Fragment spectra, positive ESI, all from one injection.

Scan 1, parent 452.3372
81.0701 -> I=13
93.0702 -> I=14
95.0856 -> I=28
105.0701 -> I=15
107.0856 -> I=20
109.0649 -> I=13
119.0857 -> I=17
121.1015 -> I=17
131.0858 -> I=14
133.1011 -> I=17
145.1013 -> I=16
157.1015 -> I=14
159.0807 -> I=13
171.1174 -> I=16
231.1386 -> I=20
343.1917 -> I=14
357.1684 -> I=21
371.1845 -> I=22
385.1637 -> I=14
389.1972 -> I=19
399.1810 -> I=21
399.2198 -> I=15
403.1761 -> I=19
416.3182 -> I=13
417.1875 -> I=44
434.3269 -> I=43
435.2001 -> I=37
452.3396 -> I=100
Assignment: Fragments with one fitting formula: 171.1174 C13H15+, 157.1015 C12H13+, 145.1013 C11H13+, 133.1011 C10H13+, 131.0858 C10H11+, 121.1015 C9H13+, 119.0857 C9H11+, 109.0649 C7H9O+, 107.0856 C8H11+, 105.0701 C8H9+, 95.0856 C7H11+, 93.0702 C7H9+, 81.0701 C6H9+. No formula scored well. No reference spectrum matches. Retention time: 472 s.

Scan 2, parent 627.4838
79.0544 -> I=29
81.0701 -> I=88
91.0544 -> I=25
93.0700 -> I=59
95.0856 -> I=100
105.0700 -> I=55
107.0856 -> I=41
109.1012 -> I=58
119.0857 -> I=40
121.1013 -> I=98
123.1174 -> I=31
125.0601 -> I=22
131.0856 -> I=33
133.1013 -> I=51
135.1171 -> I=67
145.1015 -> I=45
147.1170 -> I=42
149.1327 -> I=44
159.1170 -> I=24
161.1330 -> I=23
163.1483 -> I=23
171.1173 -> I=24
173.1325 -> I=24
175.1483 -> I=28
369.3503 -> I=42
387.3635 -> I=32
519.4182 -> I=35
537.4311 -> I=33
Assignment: Fragments with one fitting formula: 173.1325 C13H17+, 171.1173 C13H15+, 163.1483 C12H19+, 161.1330 C12H17+, 159.1170 C12H15+, 149.1327 C11H17+, 147.1170 C11H15+, 145.1015 C11H13+, 135.1171 C10H15+, 133.1013 C10H13+, 131.0856 C10H11+, 125.0601 C7H9O2+, 123.1174 C9H15+, 121.1013 C9H13+, 119.0857 C9H11+, 109.1012 C8H13+, 107.0856 C8H11+, 105.0700 C8H9+, 95.0856 C7H11+, 93.0700 C7H9+, 91.0544 C7H7+, 81.0701 C6H9+, 79.0544 C6H7+. No formula scored well. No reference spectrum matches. Retention time: 518 s.

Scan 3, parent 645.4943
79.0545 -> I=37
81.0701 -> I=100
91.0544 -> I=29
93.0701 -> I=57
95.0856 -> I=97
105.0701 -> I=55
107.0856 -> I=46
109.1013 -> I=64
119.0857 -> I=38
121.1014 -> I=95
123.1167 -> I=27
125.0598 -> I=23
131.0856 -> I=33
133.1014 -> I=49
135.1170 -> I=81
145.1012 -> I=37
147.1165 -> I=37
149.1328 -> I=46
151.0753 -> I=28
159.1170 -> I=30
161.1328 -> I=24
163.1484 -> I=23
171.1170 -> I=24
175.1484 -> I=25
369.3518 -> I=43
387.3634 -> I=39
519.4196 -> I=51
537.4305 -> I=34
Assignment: Fragments with one fitting formula: 171.1170 C13H15+, 163.1484 C12H19+, 161.1328 C12H17+, 159.1170 C12H15+, 149.1328 C11H17+, 147.1165 C11H15+, 145.1012 C11H13+, 135.1170 C10H15+, 133.1014 C10H13+, 131.0856 C10H11+, 125.0598 C7H9O2+, 123.1167 C9H15+, 121.1014 C9H13+, 119.0857 C9H11+, 109.1013 C8H13+, 107.0856 C8H11+, 105.0701 C8H9+, 95.0856 C7H11+, 93.0701 C7H9+, 91.0544 C7H7+, 81.0701 C6H9+, 79.0545 C6H7+. No formula scored well. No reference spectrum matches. Retention time: 517 s.

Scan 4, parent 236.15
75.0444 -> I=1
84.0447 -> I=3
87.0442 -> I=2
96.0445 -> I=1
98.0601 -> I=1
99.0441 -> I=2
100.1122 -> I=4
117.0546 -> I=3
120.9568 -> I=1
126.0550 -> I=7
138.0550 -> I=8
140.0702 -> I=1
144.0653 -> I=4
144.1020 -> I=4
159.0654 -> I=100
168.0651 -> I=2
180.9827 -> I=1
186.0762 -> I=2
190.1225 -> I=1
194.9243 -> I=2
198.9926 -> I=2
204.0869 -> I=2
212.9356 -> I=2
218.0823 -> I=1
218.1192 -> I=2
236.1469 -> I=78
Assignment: No formula scored well. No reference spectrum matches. Retention time: 44 s.

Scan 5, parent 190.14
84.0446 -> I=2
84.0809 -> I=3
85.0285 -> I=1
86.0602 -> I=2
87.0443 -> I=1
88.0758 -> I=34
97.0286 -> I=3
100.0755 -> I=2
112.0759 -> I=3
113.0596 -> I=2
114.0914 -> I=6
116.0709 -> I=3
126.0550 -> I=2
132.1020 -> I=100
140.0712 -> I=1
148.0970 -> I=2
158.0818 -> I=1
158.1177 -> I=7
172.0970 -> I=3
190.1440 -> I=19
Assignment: No formula scored well. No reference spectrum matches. Retention time: 54 s.

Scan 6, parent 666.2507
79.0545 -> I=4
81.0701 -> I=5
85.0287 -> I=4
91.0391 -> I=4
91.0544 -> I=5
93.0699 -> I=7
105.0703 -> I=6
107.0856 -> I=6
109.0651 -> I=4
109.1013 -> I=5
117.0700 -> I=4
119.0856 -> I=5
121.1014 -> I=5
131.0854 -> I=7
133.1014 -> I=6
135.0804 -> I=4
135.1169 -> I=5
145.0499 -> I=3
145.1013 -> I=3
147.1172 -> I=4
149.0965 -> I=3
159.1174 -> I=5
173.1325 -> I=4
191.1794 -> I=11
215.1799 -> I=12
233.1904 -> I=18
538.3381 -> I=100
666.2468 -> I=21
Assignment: Fragments with one fitting formula: 159.1174 C12H15+, 133.1014 C10H13+, 131.0854 C10H11+, 121.1014 C9H13+, 107.0856 C8H11+, 105.0703 C8H9+, 93.0699 C7H9+, 81.0701 C6H9+. No formula scored well. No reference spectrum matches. Retention time: 556 s.

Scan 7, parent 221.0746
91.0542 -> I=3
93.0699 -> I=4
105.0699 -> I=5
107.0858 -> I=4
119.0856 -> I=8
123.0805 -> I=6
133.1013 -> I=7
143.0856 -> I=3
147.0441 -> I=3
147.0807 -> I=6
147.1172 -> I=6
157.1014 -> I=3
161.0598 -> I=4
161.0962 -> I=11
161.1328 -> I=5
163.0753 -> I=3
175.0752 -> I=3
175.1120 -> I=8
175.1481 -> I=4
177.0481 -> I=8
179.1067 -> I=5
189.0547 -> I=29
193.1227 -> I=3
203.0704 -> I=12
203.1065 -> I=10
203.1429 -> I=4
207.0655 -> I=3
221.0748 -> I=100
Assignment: Fragments with one fitting formula: 157.1014 C12H13+, 143.0856 C11H11+, 133.1013 C10H13+, 119.0856 C9H11+, 107.0858 C8H11+, 105.0699 C8H9+, 93.0699 C7H9+, 91.0542 C7H7+. No formula scored well. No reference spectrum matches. Retention time: 409 s.

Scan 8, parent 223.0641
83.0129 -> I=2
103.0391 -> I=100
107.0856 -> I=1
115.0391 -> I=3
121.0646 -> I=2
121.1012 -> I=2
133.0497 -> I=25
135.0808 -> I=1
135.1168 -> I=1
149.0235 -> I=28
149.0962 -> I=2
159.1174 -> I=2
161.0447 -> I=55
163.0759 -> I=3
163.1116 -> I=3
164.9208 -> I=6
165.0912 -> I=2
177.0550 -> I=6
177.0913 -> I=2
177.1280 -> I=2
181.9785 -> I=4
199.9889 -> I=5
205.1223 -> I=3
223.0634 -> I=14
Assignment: Fragments with one fitting formula: 161.0447 C6H9O5+, 133.0497 C5H9O4+, 103.0391 C4H7O3+. No formula scored well. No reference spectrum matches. Retention time: 49 s.

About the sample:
Source given for the study: environmental samples
Acquired on: Q Exactive
Sample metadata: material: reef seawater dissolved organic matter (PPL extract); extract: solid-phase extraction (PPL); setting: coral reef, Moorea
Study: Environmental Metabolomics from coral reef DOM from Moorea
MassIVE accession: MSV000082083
